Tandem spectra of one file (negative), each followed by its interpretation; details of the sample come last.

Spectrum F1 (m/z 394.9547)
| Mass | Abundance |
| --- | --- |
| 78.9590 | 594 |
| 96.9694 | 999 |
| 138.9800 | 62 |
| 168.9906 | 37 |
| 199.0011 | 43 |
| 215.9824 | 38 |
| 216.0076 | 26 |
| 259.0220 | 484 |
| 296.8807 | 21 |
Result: Likely inorganic or metal-containing ion.

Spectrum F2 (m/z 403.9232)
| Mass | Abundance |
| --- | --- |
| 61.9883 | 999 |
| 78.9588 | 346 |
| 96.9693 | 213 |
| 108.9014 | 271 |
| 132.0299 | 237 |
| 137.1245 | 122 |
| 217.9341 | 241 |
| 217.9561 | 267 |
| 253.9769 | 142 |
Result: Likely inorganic or metal-containing ion.

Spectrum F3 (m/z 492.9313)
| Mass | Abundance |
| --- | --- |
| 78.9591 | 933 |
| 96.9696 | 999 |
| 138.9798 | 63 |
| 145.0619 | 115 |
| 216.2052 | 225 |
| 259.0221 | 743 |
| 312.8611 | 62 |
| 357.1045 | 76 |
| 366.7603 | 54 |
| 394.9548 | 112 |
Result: Likely inorganic or metal-containing ion.

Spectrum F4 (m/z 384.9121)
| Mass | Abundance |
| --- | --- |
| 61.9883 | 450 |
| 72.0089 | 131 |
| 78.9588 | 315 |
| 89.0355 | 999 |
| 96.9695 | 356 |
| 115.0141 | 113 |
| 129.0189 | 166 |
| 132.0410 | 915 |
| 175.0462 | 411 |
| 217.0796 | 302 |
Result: Low-mass fragments fit 129.0189 C5H5O4-, 72.0089 C2H2NO2-.

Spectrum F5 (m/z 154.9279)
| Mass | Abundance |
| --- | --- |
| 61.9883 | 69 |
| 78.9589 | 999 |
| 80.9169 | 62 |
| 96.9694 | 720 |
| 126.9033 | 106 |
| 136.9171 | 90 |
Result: Likely inorganic or metal-containing ion.

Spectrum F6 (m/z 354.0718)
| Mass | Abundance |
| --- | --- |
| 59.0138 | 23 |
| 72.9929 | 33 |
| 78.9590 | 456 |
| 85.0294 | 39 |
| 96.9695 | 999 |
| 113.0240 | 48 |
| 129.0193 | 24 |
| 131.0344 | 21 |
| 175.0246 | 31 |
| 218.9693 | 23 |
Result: Ranked ion formulas (unconfirmed): C8H22NO10P2- (87% of fragment height).

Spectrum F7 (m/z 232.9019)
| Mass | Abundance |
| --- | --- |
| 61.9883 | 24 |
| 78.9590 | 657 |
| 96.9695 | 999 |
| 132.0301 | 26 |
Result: Likely inorganic or metal-containing ion.

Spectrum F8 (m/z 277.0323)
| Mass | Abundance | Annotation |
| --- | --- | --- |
| 78.9589 | 458 | O3P- loss of C6H14O7 |
| 96.9694 | 999 | H2O4P- loss of C6H12O6 |
| 149.0447 | 27 |  |
| 216.8213 | 22 |  |
| 216.8417 | 75 |  |
Result: Ion formula probably C6H14O10P-.
Ranked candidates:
Xylitol 5-phosphate, O=P(O)(O)OCC(O)C(O)C(O)CO as [M+HCOO]-, p=0.21
O=P(O)(O)OC(O)C(O)C(O)C(O)C(O)CO as [M-H]-, p=0.04
not listed, p=0.75

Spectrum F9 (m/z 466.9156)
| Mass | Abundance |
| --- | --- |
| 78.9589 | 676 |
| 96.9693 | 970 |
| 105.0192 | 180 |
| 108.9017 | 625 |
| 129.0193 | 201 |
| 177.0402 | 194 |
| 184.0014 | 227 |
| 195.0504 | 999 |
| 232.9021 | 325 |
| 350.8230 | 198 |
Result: Low-mass fragments fit 129.0193 C5H5O4-, 105.0192 C3H5O4-.

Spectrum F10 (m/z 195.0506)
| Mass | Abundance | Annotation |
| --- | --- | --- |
| 59.0137 | 276 | C2H3O2- loss of C4H8O5 |
| 71.0137 | 149 | C3H3O2- loss of C3H8O5 |
| 75.0086 | 352 | C2H3O3- loss of C4H8O4 |
| 87.0086 | 729 | C3H3O3- loss of C3H8O4 |
| 89.0243 | 137 | C3H5O3- loss of C3H6O4 |
| 105.0191 | 999 | C3H5O4- loss of C3H6O3 |
| 129.0191 | 426 | C5H5O4- loss of CH6O3 |
| 147.0296 | 373 | C5H7O5- loss of CH4O2 |
| 177.0401 | 299 | C6H9O6- loss of H2O |
| 195.0506 | 592 | C6H11O7- precursor |
Result: Ion formula probably C6H11O7-. This spectrum alone may not be enough to confirm it.

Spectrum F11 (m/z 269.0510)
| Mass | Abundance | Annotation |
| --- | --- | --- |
| 59.0138 | 742 | C2H3O2- |
| 78.9590 | 402 |  |
| 80.0284 | 479 |  |
| 88.9879 | 999 | C2HO4- loss of C6H12O6 |
| 89.0246 | 600 | C3H5O3- loss of C5H8O7 |
| 94.9254 | 741 |  |
| 159.0478 | 353 |  |
| 195.0508 | 740 | C6H11O7- loss of C2H2O3 |
Result: Ion formula probably C8H13O10-.

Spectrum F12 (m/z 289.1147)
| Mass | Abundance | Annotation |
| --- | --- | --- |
| 78.9590 | 197 |  |
| 88.0403 | 354 | C3H6NO2- |
| 115.0035 | 290 | C4H3O4- from *C(CC(=O)O)C(=O)O |
| 131.0823 | 999 | C5H11N2O2- from *NCCCC(N)C(=O)O |
| 132.0299 | 692 | C4H6NO4- from *NC(CC(=O)O)C(=O)O |
| 156.0775 | 185 | C6H10N3O2- from *C(=N)NCCCC(N)C(=O)O |
| 173.1041 | 320 | C6H13N4O2- from *NC(=N)NCCCC(N)C(=O)O |
| 211.0721 | 179 | C9H11N2O4- loss of CH6N2O2 |
| 227.1145 | 267 | C9H15N4O3- loss of CH2O3 |
| 271.1043 | 509 | C10H15N4O5- loss of H2O |
Result: [M-H]- of C10H18N4O6, probably Argininosuccinic acid, N=C(NCCCC(N)C(=O)O)NC(CC(=O)O)C(=O)O.
Ranked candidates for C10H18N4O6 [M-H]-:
Argininosuccinic acid, N=C(NCCCC(N)C(=O)O)NC(CC(=O)O)C(=O)O, p=0.78
NC(N)=NCCCC(NC(CC(=O)O)C(=O)O)C(=O)O, p=0.03
not listed, p=0.19

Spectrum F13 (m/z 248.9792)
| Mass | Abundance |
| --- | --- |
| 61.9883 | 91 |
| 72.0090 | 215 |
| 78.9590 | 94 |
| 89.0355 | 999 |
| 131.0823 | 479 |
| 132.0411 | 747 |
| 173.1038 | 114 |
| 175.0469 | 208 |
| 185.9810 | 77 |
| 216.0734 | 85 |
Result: Not annotated.

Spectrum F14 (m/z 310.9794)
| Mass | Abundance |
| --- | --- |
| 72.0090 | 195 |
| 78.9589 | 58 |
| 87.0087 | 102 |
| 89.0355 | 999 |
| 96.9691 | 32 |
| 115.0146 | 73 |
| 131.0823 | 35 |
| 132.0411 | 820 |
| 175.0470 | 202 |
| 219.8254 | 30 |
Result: Low-mass fragments fit 87.0087 C3H3O3-, 72.0090 C2H2NO2-.

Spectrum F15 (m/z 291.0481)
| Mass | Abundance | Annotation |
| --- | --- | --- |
| 78.9589 | 999 | O3P- |
| 96.9692 | 289 | H2O4P- loss of C7H14O6 |
| 110.9850 | 162 | CH4O4P- loss of C6H12O6 |
| 154.9152 | 89 |  |
| 154.9278 | 316 |  |
| 198.9050 | 83 |  |
| 214.8824 | 274 |  |
| 215.9693 | 185 |  |
| 242.0789 | 88 |  |
| 272.8401 | 152 |  |
Result: Ion formula probably C7H16O10P-.

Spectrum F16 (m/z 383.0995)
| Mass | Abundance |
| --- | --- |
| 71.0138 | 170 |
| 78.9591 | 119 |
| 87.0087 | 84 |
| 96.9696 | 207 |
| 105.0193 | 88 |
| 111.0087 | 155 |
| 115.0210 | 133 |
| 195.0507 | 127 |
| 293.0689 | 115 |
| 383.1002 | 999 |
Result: Low-mass fragments fit 111.0087 C5H3O3-, 105.0193 C3H5O4-, 87.0087 C3H3O3-, 71.0138 C3H3O2-.

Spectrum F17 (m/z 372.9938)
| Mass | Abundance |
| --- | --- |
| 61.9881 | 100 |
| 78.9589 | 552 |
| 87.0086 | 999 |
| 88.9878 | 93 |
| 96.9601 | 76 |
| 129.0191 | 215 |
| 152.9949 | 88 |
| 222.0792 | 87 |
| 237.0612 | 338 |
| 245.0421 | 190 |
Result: Low-mass fragments fit 129.0191 C5H5O4-, 87.0086 C3H3O3-.

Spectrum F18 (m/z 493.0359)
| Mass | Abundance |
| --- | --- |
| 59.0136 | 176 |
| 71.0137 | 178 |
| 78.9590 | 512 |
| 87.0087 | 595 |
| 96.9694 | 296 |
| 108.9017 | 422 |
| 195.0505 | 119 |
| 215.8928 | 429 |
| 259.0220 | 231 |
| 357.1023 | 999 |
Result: Low-mass fragments fit 87.0087 C3H3O3-, 71.0137 C3H3O2-, 59.0136 C2H3O2-.

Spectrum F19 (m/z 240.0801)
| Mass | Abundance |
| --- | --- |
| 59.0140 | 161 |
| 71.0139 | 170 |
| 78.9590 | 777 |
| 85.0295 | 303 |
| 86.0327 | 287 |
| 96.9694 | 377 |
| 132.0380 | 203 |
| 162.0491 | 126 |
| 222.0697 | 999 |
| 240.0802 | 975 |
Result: The ion is C8H15O8-. The selected precursor is its M+1 isotope peak.

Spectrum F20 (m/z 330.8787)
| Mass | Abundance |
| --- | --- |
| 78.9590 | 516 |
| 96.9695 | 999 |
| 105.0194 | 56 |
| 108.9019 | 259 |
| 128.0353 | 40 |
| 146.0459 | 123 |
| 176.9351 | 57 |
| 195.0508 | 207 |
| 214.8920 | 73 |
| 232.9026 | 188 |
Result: Likely inorganic or metal-containing ion.

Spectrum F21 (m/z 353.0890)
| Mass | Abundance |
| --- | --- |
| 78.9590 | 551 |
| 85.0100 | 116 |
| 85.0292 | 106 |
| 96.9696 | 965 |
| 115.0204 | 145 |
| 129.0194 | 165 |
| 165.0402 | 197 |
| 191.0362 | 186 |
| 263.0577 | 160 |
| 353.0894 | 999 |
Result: Mass differences fit C6H10O5 to 191.0362. Low-mass fragments fit 129.0194 C5H5O4-, 85.0292 C4H5O2-.

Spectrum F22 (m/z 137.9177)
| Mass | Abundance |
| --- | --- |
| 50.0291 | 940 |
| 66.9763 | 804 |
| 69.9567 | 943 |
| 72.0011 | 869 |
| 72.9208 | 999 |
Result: Likely inorganic or metal-containing ion.

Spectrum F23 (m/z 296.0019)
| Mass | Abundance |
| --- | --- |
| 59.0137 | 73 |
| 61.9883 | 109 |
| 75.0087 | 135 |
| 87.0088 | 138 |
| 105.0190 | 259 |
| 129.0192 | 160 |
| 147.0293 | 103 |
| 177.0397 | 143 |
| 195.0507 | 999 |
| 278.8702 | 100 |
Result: Low-mass fragments fit 129.0192 C5H5O4-, 105.0190 C3H5O4-, 87.0088 C3H3O3-, 75.0087 C2H3O3-, 59.0137 C2H3O2-.

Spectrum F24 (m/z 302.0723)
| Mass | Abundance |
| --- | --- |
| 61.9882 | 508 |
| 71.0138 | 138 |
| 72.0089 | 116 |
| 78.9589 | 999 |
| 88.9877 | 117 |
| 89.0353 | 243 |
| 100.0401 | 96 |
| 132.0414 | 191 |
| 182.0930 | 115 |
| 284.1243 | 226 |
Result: Low-mass fragments fit 100.0401 C4H6NO2-, 72.0089 C2H2NO2-, 71.0138 C3H3O2-.

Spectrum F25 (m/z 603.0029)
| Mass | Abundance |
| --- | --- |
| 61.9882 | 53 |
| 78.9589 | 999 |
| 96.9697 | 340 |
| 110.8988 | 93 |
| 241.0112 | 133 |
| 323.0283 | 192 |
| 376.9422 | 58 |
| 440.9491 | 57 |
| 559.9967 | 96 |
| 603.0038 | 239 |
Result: Likely inorganic or metal-containing ion.

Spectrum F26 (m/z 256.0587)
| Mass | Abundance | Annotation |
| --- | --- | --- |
| 78.9590 | 669 | O3P- loss of C7H15NO4 |
| 96.9695 | 999 | H2O4P- loss of C7H13NO3 |
| 108.9018 | 145 |  |
| 201.9589 | 351 |  |
| 202.9624 | 123 |  |
| 203.9548 | 269 |  |
| 218.9851 | 368 |  |
| 219.9881 | 96 |  |
| 220.9820 | 309 |  |
| 256.0602 | 68 | C7H15NO7P- precursor |
Result: Ion formula probably C7H15NO7P-.
Ranked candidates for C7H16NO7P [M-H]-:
NC1C(O)CC(COP(=O)(O)O)C(O)C1O, p=0.16
NC1C(OP(=O)(O)O)CC(CO)C(O)C1O, p=0.09
O=P(O)(O)OCC1NCC(CO)C(O)C1O, p=0.08
validamine 7-phosphate, NC1CC(COP(=O)(O)O)C(O)C(O)C1O, p=0.07
not listed, p=0.60

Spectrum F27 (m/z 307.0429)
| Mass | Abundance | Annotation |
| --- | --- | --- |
| 59.0136 | 49 | C2H3O2- |
| 71.0137 | 35 |  |
| 78.9589 | 519 | O3P- metaphosphate |
| 96.9694 | 999 | H2O4P- dihydrogen phosphate |
| 170.9021 | 126 |  |
| 195.0517 | 34 |  |
| 198.9050 | 288 |  |
| 208.9336 | 195 | H2O11P- loss of C7H14 |
| 216.9165 | 247 |  |
| 234.9252 | 40 |  |
Result: [M+HCOO]- of C6H15O9P, probably Sorbitol-6-phosphate, O=P(O)(O)OCC(O)C(O)C(O)C(O)CO.
Ranked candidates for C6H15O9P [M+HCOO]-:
Sorbitol-6-phosphate, O=P(O)(O)OCC(O)C(O)C(O)C(O)CO, p=0.71
not listed, p=0.29

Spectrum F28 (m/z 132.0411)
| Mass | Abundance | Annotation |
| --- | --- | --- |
| 70.5754 | 159 |  |
| 72.0091 | 437 | C2H2NO2- loss of CH4N2O |
| 78.5085 | 209 |  |
| 84.3359 | 189 |  |
| 85.1804 | 174 |  |
| 89.0356 | 999 | C2H5N2O2- loss of HNCO |
| 93.7678 | 159 |  |
| 98.4815 | 179 |  |
| 114.0992 | 174 |  |
| 125.5302 | 158 |  |
Result: Ion C3H6N3O3-, likely [M-H]- of C3H7N3O3; structure open.
Ranked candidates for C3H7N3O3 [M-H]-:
2-ureidoglycine, NC(=O)NC(N)C(=O)O, p=0.37
N-(Carboxyaminomethyl)urea, NC(=O)NCNC(=O)O, p=0.09
not listed, p=0.54

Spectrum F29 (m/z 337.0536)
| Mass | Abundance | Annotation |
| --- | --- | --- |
| 50.0038 | 56 |  |
| 59.0138 | 90 | C2H3O2- |
| 71.0139 | 68 | C3H3O2- |
| 78.9589 | 586 | O3P- |
| 85.0018 | 56 |  |
| 92.9186 | 56 |  |
| 96.9695 | 999 | H2O4P- |
| 149.0451 | 82 | C5H9O5- loss of C3H9O7P |
| 303.8409 | 59 |  |
Result: Ion formula probably C8H18O12P-.

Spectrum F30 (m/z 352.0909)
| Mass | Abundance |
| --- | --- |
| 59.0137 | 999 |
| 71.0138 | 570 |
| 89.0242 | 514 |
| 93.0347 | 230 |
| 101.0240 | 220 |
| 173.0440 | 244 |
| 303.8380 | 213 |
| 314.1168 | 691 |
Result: Low-mass fragments fit 101.0240 C4H5O3-, 93.0347 C6H5O-, 89.0242 C3H5O3-, 71.0138 C3H3O2-, 59.0137 C2H3O2-.

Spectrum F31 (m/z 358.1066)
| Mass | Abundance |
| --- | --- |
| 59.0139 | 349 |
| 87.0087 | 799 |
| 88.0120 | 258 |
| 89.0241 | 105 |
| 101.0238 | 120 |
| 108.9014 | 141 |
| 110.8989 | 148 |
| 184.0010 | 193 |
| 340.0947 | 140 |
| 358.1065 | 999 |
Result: Ion C12H21O12-, likely [M-H]- of C12H22O12; structure open. The selected precursor is its M+1 isotope peak.

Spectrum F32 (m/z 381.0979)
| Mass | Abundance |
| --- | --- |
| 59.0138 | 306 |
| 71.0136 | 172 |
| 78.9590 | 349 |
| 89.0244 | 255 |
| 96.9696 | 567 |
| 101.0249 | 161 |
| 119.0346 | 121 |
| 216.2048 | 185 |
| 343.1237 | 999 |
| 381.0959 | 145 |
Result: Low-mass fragments fit 119.0346 C4H7O4-, 89.0244 C3H5O3-, 71.0136 C3H3O2-, 59.0138 C2H3O2-.

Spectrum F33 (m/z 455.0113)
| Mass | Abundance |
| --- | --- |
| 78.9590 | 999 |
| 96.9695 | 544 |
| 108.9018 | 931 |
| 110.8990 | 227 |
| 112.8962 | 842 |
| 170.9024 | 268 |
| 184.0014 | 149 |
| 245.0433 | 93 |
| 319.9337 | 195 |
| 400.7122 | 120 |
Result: Likely inorganic or metal-containing ion.

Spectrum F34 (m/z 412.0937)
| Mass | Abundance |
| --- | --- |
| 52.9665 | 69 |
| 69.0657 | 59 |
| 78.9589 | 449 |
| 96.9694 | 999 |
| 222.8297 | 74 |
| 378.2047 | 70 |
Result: Ranked ion formulas (unconfirmed): C21H19NO6P- (62% of fragment height).
